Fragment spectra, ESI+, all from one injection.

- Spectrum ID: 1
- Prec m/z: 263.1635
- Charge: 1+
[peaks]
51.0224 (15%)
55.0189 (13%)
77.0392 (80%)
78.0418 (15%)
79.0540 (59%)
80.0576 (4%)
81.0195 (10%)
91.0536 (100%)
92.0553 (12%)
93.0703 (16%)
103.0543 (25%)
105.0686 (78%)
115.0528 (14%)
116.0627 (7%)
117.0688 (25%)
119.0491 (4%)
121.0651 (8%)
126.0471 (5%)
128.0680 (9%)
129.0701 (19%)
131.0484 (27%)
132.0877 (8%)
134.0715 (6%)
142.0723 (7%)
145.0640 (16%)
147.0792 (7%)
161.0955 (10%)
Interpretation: Ion C16H23O3+, likely [M+H]+ of C16H22O3; structure open. Observed at 320 s.
Peak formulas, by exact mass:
  51.0224: C4H3+
  77.0392: C6H5+
  79.0540: C6H7+
  91.0536: C7H7+
  93.0703: C7H9+
  103.0543: C8H7+
  117.0688: C9H9+
  119.0491: C8H7O+
  121.0651: C8H9O+
  129.0701: C10H9+
  131.0484: C9H7O+
  145.0640: C10H9O+
  161.0955: C11H13O+

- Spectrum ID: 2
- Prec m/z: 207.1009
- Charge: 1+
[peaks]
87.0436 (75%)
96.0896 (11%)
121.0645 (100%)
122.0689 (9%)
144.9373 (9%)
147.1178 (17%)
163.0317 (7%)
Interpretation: Best ion formula, uncertain: C12H15O3+. A better scan would help confirm this. Observed at 320 s.
Peak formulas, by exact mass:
  87.0436: C4H7O2+
  121.0645: C8H9O+

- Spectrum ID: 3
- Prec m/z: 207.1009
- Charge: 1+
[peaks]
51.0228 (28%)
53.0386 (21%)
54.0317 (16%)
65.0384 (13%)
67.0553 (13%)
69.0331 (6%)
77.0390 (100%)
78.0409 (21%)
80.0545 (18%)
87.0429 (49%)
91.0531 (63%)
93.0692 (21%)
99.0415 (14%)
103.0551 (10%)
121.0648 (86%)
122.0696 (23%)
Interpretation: Ion formula C12H15O3+; adduct and structure open. A better scan would help confirm this. Observed at 320 s.
Peak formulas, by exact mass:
  51.0228: C4H3+
  53.0386: C4H5+
  65.0384: C5H5+
  69.0331: C4H5O+
  77.0390: C6H5+
  93.0692: C7H9+
  103.0551: C8H7+
  121.0648: C8H9O+

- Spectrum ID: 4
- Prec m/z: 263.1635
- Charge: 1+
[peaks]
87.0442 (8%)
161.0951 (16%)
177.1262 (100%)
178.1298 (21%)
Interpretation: Ion formula C16H23O3+; adduct and structure open. A better scan would help confirm this. Observed at 321 s.

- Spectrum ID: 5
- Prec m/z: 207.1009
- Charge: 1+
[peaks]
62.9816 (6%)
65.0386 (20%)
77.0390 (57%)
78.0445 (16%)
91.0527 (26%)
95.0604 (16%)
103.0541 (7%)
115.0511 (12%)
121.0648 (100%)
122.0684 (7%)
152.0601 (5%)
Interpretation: Ion formula C12H15O3+; adduct and structure open. A better scan would help confirm this. Observed at 321 s.
Peak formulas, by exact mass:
  65.0386: C5H5+
  77.0390: C6H5+
  103.0541: C8H7+
  121.0648: C8H9O+

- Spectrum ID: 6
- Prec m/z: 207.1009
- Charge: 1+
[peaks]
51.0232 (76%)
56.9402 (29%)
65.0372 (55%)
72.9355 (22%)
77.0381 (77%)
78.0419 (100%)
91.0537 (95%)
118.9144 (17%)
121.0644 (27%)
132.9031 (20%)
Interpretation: Best ion formula, uncertain: C12H15O3+. Observed at 321 s.
Peak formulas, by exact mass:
  51.0232: C4H3+
  77.0381: C6H5+
  91.0537: C7H7+
  121.0644: C8H9O+

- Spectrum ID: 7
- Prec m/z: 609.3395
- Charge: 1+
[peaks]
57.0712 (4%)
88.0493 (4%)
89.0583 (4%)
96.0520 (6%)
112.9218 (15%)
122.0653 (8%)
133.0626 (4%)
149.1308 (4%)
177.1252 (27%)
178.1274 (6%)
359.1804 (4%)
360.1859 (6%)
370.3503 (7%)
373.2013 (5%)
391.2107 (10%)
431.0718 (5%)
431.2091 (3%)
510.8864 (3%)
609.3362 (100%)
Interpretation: [M+Na]+ of C34H50O8; best candidate, uncertain: Cc1cc(CCC(=O)OCCOCCOCCOC(=O)CCc2cc(C)c(O)c(C(C)(C)C)c2)cc(C(C)(C)C)c1O. Observed at 322 s.

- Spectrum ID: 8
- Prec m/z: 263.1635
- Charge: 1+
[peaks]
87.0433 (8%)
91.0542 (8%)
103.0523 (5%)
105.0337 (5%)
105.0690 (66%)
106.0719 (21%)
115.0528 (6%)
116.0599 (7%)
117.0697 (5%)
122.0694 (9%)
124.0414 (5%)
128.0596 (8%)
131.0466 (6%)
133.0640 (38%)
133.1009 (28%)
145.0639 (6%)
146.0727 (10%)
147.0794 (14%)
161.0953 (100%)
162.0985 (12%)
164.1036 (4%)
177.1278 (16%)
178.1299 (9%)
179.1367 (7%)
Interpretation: Best ion formula, uncertain: C16H23O3+. Observed at 322 s.
Peak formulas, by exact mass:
  87.0433: C4H7O2+
  91.0542: C7H7+
  105.0337: C7H5O+
  105.0690: C8H9+
  117.0697: C9H9+
  133.0640: C9H9O+
  133.1009: C10H13+
  145.0639: C10H9O+
  146.0727: C10H10O+•
  147.0794: C10H11O+
  161.0953: C11H13O+
  177.1278: C12H17O+

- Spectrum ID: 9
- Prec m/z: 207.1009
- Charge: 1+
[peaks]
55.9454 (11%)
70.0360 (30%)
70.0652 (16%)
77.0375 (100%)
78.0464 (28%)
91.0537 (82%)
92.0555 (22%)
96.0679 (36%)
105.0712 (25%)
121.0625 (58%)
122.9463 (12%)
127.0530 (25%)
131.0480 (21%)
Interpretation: Small ions: 91.0537 C7H7+, 70.0652 C4H8N+. Possible markers: 91.0537 (benzyl or tropylium), 70.0652 (proline immonium). No formula scored well. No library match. Observed at 322 s.

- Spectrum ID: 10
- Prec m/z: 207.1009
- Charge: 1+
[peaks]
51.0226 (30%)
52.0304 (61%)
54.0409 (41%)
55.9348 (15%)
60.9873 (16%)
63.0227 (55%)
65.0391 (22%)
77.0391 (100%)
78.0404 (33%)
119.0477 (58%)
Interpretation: Ion C12H15O3+, likely [M+H]+ of C12H14O3; structure open. A better scan would help confirm this. Observed at 323 s.
Peak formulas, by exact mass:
  51.0226: C4H3+
  63.0227: C5H3+
  65.0391: C5H5+
  77.0391: C6H5+

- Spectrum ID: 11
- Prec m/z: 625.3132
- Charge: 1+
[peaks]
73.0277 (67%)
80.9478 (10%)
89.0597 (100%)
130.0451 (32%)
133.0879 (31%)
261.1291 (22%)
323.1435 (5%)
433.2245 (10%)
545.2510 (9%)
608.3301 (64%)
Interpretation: Best ion formula, uncertain: C34H50KO8+. This ion alone may not settle the call. Observed at 323 s.

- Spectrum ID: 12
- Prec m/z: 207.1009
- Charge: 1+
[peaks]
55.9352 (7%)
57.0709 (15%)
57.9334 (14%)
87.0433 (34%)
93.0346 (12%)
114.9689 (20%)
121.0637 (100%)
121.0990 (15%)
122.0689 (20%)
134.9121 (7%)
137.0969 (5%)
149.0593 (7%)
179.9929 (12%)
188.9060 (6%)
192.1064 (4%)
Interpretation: Ion formula C12H15O3+; adduct and structure open. A better scan would help confirm this. Observed at 323 s.

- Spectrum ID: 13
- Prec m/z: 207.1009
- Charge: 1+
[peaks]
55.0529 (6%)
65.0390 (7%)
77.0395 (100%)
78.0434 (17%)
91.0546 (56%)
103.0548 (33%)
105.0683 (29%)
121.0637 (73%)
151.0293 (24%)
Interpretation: Best ion formula, uncertain: C12H15O3+. A better scan would help confirm this. Observed at 323 s.
Peak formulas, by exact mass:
  65.0390: C5H5+
  77.0395: C6H5+
  91.0546: C7H7+
  103.0548: C8H7+
  121.0637: C8H9O+

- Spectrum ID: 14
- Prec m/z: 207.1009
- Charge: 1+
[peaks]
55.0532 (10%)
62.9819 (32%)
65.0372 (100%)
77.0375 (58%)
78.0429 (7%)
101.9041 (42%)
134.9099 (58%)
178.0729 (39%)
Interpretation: Best ion formula, uncertain: C12H15O3+. A better scan would help confirm this. Some main peaks are unassigned, so the spectrum may be mixed. Observed at 323 s.

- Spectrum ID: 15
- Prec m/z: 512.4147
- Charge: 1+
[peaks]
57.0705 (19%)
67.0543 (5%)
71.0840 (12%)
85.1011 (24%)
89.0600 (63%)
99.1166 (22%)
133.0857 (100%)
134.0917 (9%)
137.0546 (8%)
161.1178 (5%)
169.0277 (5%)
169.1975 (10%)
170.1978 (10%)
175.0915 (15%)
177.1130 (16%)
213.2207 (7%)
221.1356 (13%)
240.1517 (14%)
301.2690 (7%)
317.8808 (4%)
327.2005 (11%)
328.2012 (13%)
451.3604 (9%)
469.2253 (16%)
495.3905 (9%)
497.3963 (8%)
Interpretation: Tentatively Dodecylheptaglycol, CCCCCCCCCCCCOCCOCCOCCOCCOCCOCCOCCO or a related isomer (C26H54O8, [M+NH4]+). Observed at 324 s.
Peak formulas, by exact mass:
  57.0705: C4H9+
  67.0543: C5H7+
  85.1011: C6H13+
  89.0600: C4H9O2+
  99.1166: C7H15+
  133.0857: C6H13O3+
  161.1178: C8H17O3+
  177.1130: C8H17O4+
  213.2207: C14H29O+
  327.2005: C14H31O8+
  451.3604: C24H51O7+
  495.3905: C26H55O8+
Chance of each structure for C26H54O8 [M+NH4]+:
  69% Dodecylheptaglycol, CCCCCCCCCCCCOCCOCCOCCOCCOCCOCCOCCO
  31% other

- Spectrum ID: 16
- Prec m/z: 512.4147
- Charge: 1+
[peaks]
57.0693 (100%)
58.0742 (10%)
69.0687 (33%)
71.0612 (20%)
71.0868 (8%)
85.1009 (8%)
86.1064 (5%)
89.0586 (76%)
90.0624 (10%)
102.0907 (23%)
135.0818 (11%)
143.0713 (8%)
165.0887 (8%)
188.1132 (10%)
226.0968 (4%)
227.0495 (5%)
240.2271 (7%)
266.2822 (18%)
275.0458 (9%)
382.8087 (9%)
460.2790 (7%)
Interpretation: Best ion formula, uncertain: C26H58NO8+. Observed at 324 s.

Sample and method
Source: Tunicata
Acquired on: 6545 Q-TOF LC/MS
Preparation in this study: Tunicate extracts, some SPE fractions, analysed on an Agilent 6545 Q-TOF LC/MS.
Material: tunicate
Method: Agilent 6545 Q-TOF LC/MS
Dataset: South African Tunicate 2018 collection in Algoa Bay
